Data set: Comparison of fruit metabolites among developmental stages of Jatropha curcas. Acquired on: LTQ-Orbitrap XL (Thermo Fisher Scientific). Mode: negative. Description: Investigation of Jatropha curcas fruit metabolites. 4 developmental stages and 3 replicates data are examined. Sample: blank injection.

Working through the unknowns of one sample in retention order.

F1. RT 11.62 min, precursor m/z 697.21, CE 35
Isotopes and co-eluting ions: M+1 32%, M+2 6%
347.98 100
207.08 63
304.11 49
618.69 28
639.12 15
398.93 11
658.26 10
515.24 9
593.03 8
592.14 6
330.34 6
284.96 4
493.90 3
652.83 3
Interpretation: Tentatively Ampicillin, CC1(C)SC2C(NC(=O)C(N)c3ccccc3)C(=O)N2C1C(=O)O or a related isomer (C16H19N3O4S, [2M-H]-). This ion alone may not settle the call.

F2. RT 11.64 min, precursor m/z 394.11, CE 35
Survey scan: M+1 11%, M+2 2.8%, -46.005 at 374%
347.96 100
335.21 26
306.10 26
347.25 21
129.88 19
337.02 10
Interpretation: Best ion formula, uncertain: C17H20N3O6S-. This ion alone may not settle the call.

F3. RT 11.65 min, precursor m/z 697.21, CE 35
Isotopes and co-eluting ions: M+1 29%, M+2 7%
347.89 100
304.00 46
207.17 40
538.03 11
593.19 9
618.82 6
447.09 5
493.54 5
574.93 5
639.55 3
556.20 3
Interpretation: Best ion formula, uncertain: C32H37N6O8S2-. This ion alone may not settle the call.

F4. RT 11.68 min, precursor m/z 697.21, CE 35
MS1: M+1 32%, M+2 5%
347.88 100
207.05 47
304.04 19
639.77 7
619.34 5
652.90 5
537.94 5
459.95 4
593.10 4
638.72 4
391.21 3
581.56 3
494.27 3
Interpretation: Best ion formula, uncertain: C32H37N6O8S2-. This ion alone may not settle the call.

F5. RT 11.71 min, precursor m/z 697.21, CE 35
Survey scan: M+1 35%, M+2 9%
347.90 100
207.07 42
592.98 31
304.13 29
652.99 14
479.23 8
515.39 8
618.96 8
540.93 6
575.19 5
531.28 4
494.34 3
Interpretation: Best ion formula, uncertain: C32H37N6O8S2-. This ion alone may not settle the call.

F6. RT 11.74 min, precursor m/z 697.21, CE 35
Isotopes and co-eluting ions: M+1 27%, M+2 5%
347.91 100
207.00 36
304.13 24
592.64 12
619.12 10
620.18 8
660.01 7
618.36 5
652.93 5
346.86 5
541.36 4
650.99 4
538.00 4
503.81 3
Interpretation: Best ion formula, uncertain: C32H37N6O8S2-. This ion alone may not settle the call.

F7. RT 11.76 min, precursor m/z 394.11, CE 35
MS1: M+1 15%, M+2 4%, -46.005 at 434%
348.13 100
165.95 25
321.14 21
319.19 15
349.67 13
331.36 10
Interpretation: Best ion formula, uncertain: C17H20N3O6S-. This ion alone may not settle the call.

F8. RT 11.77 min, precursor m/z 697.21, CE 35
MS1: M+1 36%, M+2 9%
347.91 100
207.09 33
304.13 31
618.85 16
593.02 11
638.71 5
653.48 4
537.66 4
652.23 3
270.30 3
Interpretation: Best ion formula, uncertain: C32H37N6O8S2-. This ion alone may not settle the call.

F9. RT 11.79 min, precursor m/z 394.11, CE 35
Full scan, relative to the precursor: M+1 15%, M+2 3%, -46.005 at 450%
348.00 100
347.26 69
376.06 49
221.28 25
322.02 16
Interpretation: Best ion formula, uncertain: C17H20N3O6S-. This ion alone may not settle the call.

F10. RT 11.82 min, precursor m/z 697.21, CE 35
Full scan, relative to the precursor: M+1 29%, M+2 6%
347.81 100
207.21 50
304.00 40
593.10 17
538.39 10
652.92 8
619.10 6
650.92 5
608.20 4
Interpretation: Best ion formula, uncertain: C32H37N6O8S2-. This ion alone may not settle the call.

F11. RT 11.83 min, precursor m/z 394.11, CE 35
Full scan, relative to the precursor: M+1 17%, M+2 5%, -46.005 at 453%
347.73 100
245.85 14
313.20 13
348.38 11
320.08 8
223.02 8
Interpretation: Best ion formula, uncertain: C17H20N3O6S-. This ion alone may not settle the call.

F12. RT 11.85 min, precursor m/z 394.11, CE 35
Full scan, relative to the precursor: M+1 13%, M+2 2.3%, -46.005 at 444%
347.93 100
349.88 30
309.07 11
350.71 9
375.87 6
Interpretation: Best ion formula, uncertain: C17H20N3O6S-. This ion alone may not settle the call.

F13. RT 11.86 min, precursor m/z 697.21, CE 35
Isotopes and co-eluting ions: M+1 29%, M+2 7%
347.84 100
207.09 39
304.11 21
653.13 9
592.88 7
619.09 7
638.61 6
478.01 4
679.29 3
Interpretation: Best ion formula, uncertain: C32H37N6O8S2-. This ion alone may not settle the call.

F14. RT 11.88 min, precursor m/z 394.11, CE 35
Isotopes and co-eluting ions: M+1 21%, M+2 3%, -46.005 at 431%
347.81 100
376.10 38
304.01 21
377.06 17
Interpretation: Best ion formula, uncertain: C17H20N3O6S-. This ion alone may not settle the call.

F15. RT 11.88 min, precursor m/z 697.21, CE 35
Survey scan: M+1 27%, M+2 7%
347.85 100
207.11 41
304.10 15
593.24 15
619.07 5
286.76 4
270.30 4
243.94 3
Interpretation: Best ion formula, uncertain: C32H37N6O8S2-. This ion alone may not settle the call.

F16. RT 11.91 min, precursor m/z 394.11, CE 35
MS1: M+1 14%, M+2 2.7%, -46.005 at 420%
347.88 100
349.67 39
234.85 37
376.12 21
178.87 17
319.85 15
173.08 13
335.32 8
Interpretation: Best ion formula, uncertain: C17H20N3O6S-. This ion alone may not settle the call.

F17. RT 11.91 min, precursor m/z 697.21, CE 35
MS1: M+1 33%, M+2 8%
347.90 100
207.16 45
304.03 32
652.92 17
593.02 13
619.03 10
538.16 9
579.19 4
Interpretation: Best ion formula, uncertain: C32H37N6O8S2-. This ion alone may not settle the call.

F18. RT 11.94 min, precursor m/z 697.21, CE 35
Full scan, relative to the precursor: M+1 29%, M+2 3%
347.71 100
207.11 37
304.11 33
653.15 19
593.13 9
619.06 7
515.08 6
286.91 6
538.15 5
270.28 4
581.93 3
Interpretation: Best ion formula, uncertain: C32H37N6O8S2-. This ion alone may not settle the call.

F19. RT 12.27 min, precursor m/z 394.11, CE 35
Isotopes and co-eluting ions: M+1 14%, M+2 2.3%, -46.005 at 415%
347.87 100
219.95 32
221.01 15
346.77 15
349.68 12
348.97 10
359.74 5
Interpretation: Best ion formula, uncertain: C17H20N3O6S-. This ion alone may not settle the call.

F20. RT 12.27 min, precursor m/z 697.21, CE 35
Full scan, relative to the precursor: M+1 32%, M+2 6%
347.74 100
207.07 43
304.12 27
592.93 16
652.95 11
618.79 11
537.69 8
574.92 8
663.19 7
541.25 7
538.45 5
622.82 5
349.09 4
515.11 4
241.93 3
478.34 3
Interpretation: Best ion formula, uncertain: C32H37N6O8S2-. This ion alone may not settle the call.

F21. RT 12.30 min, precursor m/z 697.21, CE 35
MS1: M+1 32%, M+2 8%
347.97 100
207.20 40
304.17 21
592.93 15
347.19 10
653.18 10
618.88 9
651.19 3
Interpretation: Tentatively Ampicillin, CC1(C)SC2C(NC(=O)C(N)c3ccccc3)C(=O)N2C1C(=O)O or a related isomer (C16H19N3O4S, [2M-H]-). This ion alone may not settle the call.

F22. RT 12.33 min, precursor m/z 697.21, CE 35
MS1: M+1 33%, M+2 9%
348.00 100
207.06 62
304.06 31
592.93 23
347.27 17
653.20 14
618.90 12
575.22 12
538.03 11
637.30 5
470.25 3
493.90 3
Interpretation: Tentatively Ampicillin, CC1(C)SC2C(NC(=O)C(N)c3ccccc3)C(=O)N2C1C(=O)O or a related isomer (C16H19N3O4S, [2M-H]-). This ion alone may not settle the call.

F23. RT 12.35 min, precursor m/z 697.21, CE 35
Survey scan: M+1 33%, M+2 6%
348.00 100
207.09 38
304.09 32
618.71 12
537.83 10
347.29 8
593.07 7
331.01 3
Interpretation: Tentatively Ampicillin, CC1(C)SC2C(NC(=O)C(N)c3ccccc3)C(=O)N2C1C(=O)O or a related isomer (C16H19N3O4S, [2M-H]-). This ion alone may not settle the call.

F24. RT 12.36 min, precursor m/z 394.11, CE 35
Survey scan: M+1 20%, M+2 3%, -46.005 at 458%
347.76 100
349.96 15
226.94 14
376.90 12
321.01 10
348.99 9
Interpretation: Best ion formula, uncertain: C17H20N3O6S-. This ion alone may not settle the call.

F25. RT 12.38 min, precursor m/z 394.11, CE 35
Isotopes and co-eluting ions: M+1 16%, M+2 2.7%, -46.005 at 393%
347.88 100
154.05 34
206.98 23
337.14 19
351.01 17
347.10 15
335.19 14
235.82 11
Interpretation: Best ion formula, uncertain: C17H20N3O6S-. This ion alone may not settle the call.
